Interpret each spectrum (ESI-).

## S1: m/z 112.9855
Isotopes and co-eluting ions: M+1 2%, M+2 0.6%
large:
68.9952 [CF3- loss of CO2], 112.9849 [C2F3O2- (precursor)]
small:
69.0338, 103.9518, 75.9596, 79.0062
Result: Tentatively Trifluoroacetic acid, O=C(O)C(F)(F)F (C2HF3O2, [M-H]-). Eluted at 2.6 min. Energy setting: 35.
Ranked candidates for C2HF3O2 [M-H]-: Trifluoroacetic acid, O=C(O)C(F)(F)F: 60%; something else: 40%

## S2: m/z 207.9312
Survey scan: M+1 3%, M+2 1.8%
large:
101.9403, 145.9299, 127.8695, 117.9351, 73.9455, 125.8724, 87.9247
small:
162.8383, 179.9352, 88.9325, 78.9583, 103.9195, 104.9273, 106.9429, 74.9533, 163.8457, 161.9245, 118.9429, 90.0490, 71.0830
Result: Likely inorganic or metal-containing ion. Eluted at 2.6 min. Energy setting: 35.

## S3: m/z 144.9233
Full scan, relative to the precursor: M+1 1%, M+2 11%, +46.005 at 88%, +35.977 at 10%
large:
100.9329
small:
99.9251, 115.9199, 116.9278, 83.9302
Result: Likely inorganic or metal-containing ion. Eluted at 2.6 min. Energy setting: 35.

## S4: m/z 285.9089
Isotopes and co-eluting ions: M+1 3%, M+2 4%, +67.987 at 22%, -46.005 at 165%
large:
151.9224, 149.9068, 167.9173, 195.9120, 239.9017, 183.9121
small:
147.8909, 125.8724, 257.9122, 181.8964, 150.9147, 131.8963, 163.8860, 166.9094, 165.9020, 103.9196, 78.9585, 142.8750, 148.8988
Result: Likely inorganic or metal-containing ion. Eluted at 2.6 min. Energy setting: 35.

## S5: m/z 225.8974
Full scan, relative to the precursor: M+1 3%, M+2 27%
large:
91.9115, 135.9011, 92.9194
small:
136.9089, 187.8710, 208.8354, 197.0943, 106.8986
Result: Likely inorganic or metal-containing ion. Eluted at 2.6 min. Energy setting: 35.

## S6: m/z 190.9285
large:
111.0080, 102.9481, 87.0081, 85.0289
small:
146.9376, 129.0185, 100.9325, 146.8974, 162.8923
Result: Likely inorganic or metal-containing ion. The spectrum may be mixed. Eluted at 2.6 min. Energy setting: 35.

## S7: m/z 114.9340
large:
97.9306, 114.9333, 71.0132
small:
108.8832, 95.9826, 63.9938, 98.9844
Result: Likely inorganic or metal-containing ion. The spectrum may be mixed. Eluted at 2.6 min. Energy setting: 35.

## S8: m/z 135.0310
large:
92.0248 [C4H2N3- loss of HNCO], 135.0303 [C5H3N4O- (precursor)], 99.9251, 89.0238, 75.0080
small:
96.9688, 78.9583, 66.0092, 66.9976
Result: Ion formula C5H3N4O-; adduct and structure open. This scan alone may not settle the call. The spectrum may be mixed. Eluted at 2.6 min. Energy setting: 35.

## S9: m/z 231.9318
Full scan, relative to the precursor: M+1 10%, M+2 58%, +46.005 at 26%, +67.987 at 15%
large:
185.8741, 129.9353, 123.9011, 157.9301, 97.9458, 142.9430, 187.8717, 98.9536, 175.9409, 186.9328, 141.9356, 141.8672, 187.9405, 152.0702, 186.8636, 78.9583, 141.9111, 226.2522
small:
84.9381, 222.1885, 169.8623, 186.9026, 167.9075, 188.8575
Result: Likely inorganic or metal-containing ion. Eluted at 2.6 min. Energy setting: 35.

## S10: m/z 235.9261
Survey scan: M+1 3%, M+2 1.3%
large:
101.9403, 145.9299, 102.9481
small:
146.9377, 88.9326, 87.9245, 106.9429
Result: Likely inorganic or metal-containing ion. Eluted at 2.6 min. Energy setting: 35.

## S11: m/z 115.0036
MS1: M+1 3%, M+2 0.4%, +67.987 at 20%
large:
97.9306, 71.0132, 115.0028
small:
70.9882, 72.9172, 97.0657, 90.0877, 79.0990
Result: Tentative composition C4H3O4-. May be an in-source fragment. Eluted at 2.6 min. Energy setting: 35.

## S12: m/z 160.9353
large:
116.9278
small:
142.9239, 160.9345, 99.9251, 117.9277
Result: Likely inorganic or metal-containing ion. Eluted at 2.6 min. Energy setting: 35.

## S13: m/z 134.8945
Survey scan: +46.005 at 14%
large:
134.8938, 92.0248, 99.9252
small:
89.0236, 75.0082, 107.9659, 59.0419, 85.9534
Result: No confident formula. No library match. Eluted at 2.6 min. Energy setting: 35.

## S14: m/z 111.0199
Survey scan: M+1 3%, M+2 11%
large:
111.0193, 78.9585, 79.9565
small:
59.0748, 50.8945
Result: Likely inorganic or metal-containing ion. Eluted at 2.6 min. Energy setting: 35.

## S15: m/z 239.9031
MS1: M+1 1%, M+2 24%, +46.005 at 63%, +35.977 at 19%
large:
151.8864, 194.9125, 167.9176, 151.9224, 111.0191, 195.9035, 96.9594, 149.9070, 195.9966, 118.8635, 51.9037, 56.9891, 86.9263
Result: Likely inorganic or metal-containing ion. Eluted at 2.6 min. Energy setting: 35.

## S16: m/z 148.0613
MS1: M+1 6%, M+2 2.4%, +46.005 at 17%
large:
120.0659 [C4H10NO3- loss of CO], 70.0291 [C3H4NO- loss of C2H6O3], 100.9319, 63.9472
Result: Ion C5H10NO4-, likely [M-H]- of C5H11NO4; structure open. This scan alone may not settle the call. Eluted at 2.6 min. Energy setting: 35.
Ranked candidates for C5H11NO4 [M-H]-: N-[1,3-dihydroxy-2-(hydroxymethyl)propan-2-yl]formamide, O=CNC(CO)(CO)CO: 44%; N-(2,3,4-trihydroxybutyl)formamide, O=CNCC(O)C(O)CO: 4%; N-(1,3,4-trihydroxybutan-2-yl)formamide, O=CNC(CO)C(O)CO: 3%; something else: 49%

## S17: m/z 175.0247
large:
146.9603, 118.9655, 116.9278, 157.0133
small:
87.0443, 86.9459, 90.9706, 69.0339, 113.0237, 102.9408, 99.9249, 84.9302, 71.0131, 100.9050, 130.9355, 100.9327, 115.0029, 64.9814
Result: Ion formula C6H7O6-; adduct and structure open. Some main peaks are unassigned, so the spectrum may be mixed. The spectrum may be mixed. Eluted at 2.6 min. Energy setting: 35.

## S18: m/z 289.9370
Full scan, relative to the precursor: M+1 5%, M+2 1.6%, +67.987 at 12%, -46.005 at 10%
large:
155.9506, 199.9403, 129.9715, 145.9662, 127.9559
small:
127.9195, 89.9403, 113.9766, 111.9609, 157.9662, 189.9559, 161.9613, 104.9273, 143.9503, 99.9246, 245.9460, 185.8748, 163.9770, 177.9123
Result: Likely inorganic or metal-containing ion. Eluted at 2.6 min. Energy setting: 35.

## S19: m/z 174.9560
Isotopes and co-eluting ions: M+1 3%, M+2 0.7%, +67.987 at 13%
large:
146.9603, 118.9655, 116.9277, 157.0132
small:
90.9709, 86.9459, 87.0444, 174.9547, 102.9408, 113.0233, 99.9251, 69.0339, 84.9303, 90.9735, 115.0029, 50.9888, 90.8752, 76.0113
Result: Likely calcium adduct ion: CaC3H3O6-. Eluted at 2.6 min. Energy setting: 35.

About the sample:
Organism or sample type: Homo sapiens
MS platform: Thermo Fusion Tribrid Orbitrap
Run details: clinical group: ulcerative colitis; treatment: before FMT-AID; material: colon biopsy; sample source: Biopsy; chromatography: Reversed phase; ACQUITY UPLC CSH C18 (100 x 1 mm, 1.7 um); factor: Pre-FMT
Project: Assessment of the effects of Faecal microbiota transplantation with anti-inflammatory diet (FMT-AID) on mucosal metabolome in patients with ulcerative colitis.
